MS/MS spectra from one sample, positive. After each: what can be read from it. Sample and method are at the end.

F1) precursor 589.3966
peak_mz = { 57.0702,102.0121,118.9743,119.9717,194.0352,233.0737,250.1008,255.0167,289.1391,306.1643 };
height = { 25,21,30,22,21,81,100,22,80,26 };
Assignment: Likely formula C33H56N4OS2 ([M+H]+, ion C33H57N4OS2+). (p = 0.84). tR 707 s.
Annotated peaks: 57.0702 = C4H9+; 233.0737 = C12H13N2OS+; 250.1008 = C12H16N3OS+; 255.0167 = C14H9NS2+•; 289.1391 = C13H25N2OS2+; 306.1643 = C13H28N3OS2+
Structure candidates for C33H56N4OS2 [M+H]+, most likely first: CCCCCCCCSc1nc(Nc2cc(C(C)(C)C)c(O)c(C(C)(C)C)c2)nc(SCCCCCCCC)n1: 0.48; CCCCCCCCSc1nc(Nc2ccc(C(C)(C)C)cc2O)nc(SCCCCCCC(C)C(C)(C)C)n1: 0.04; CCCCCCCCSc1nc(Nc2cc(C(C)(C)C)cc(C(C)(C)C)c2O)nc(SCCCCCCCC)n1: 0.03; CCCCCCCCSc1nc(Nc2cc(C(C)(C)C)c(O)cc2C(C)(C)C)nc(SCCCCCCCC)n1: 0.03; other: 0.42

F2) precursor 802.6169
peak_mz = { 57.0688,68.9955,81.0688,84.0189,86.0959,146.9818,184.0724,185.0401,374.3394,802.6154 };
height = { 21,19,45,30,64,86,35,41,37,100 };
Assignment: By mass alone: 86.0959 C5H12N+, 81.0688 C6H9+, 57.0688 C4H9+. tR 709 s.

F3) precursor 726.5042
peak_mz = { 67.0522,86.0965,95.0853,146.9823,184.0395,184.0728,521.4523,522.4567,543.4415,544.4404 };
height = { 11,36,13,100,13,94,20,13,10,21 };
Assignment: Best ion formula, uncertain: C38H74NNaO8P+. Class: Glycerophospholipids. (p = 0.87). tR 710 s.
Annotated peaks: 86.0965 = C5H12N+; 95.0853 = C7H11+; 146.9823 = C2H5NaO4P+; 184.0395 = C11H6NO2+; 543.4415 = C35H59O4+

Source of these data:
Organism or sample type: Tunicata
Acquired on: 6545 Q-TOF LC/MS
Preparation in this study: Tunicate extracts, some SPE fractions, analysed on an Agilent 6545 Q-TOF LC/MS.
Study design: Tunicates (mainly Didemnum and Lissoclinum) were collected in 2018 and extracted for LC-MS/MS natural product profiling. The runs are specimen extracts, fractions and blanks.
Sample: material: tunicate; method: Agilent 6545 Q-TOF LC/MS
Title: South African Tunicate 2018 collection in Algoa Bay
